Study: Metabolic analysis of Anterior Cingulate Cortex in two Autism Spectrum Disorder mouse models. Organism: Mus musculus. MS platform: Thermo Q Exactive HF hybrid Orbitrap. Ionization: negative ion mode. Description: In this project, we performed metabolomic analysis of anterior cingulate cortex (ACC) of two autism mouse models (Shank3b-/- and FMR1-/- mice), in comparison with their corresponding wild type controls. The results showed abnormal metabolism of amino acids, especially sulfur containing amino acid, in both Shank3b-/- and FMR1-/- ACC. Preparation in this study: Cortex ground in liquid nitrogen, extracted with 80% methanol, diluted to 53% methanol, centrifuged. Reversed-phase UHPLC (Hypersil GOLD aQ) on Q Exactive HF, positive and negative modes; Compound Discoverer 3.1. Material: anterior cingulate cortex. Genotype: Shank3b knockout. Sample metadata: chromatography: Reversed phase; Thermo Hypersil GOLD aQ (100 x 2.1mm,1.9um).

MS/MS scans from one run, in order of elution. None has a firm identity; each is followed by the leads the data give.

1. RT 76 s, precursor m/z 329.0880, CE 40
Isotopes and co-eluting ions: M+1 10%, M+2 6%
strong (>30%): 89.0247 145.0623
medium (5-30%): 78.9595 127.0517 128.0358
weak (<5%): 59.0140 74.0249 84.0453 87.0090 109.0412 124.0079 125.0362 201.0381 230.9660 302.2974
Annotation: Formula candidates: C8H18N4O8P- (78% of fragment height). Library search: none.

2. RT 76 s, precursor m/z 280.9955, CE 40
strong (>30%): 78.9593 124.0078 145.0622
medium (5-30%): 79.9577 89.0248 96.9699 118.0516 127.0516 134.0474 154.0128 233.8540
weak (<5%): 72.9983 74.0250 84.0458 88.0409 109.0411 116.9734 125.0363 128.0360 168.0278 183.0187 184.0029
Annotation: No confident formula. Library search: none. The spectrum may be mixed.

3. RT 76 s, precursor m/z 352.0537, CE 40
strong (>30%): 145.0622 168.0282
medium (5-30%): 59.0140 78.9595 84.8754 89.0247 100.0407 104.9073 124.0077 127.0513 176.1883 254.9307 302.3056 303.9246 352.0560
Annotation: No confident formula. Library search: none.

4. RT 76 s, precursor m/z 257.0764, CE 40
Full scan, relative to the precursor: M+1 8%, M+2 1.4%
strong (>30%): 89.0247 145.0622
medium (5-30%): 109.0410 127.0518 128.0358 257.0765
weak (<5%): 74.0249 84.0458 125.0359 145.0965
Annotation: No confident formula. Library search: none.

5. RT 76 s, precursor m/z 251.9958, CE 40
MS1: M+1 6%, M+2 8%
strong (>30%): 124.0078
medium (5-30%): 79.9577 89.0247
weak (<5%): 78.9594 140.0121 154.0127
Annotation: Formula candidates: C5H8N3O5P2- (68% of fragment height). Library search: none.

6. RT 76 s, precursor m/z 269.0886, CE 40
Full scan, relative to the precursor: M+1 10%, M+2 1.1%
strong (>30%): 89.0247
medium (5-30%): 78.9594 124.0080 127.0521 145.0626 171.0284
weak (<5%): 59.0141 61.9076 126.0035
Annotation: Tentative composition C9H17O9-. Confidence 0.76.
Peak formulas, by exact mass: 89.0247 C3H5O3-

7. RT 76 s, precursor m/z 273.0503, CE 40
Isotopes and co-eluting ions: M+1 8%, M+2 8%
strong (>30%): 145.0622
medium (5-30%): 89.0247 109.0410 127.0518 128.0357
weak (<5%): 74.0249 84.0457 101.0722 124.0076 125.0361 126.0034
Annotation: Formula candidates: C6H14N2O8P- (87% of fragment height). If right, neutral C6H15N2O8P, [M-H]-. If C6H14N2O8P-: main product ions: 145.0622 C5H9N2O3-, 128.0357 C5H6NO3-, 127.0518 C5H7N2O2-, 125.0361 C5H5N2O2-, 109.0410 C5H5N2O-, 89.0247 C3H5O3-. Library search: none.

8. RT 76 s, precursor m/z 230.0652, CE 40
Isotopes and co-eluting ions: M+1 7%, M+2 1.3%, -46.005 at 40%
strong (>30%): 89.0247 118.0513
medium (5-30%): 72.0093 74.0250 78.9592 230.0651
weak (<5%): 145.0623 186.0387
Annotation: Tentative composition C7H11F3NO4-. This ion alone may not settle the call. Confidence 0.75.
Peak formulas, by exact mass: 72.0093 C2H2NO2- | 74.0250 C2H4NO2- | 89.0247 C3H5O3- | 118.0513 C4H8NO3- | 230.0651 C7H11F3NO4- (precursor)

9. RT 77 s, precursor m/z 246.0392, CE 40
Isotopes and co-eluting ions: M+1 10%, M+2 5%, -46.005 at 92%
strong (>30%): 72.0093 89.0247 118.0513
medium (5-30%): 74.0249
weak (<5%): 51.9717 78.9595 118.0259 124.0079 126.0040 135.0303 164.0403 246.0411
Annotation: Formula candidates: C5H13NO8P- (76% of fragment height). If C5H13NO8P-: peaks explained: 118.0513 C4H8NO3-, 89.0247 C3H5O3-, 74.0249 C2H4NO2-, 72.0093 C2H2NO2-. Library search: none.

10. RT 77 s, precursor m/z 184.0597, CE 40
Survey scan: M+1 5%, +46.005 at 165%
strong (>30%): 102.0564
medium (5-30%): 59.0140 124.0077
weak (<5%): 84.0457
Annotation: Tentative composition C6H11NNaO4-. This ion alone may not settle the call. Confidence 0.77.
Peak formulas, by exact mass: 59.0140 C2H3O2- | 102.0564 C4H8NO2- loss of C2H3NaO2

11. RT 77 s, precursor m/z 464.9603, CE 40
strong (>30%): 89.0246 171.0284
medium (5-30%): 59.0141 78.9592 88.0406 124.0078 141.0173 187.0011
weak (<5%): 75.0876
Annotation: No confident formula. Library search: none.

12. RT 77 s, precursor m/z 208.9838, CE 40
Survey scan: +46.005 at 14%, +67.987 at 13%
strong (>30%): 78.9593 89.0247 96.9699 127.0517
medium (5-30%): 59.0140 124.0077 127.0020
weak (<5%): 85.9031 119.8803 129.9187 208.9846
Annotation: No confident formula. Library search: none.

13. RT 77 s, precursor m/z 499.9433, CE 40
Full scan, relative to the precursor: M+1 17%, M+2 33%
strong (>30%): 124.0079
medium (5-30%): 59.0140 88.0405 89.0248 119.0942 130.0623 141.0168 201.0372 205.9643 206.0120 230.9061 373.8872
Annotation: No confident formula. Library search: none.

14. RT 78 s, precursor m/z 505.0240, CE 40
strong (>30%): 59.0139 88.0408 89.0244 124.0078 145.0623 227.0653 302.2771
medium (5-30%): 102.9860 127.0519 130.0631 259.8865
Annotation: No confident formula. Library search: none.

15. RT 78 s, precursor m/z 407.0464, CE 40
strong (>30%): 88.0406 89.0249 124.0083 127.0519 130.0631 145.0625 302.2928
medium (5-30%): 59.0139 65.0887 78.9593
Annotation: No confident formula. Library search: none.

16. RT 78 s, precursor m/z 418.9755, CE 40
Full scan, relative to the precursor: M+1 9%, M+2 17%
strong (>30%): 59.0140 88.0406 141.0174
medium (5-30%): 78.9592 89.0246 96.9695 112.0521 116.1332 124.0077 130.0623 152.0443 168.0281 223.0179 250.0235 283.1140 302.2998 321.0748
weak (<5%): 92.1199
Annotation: Probably not a sample metabolite as such: salt cluster ion, C8H15O12PNa2K-. Confidence 0.76.
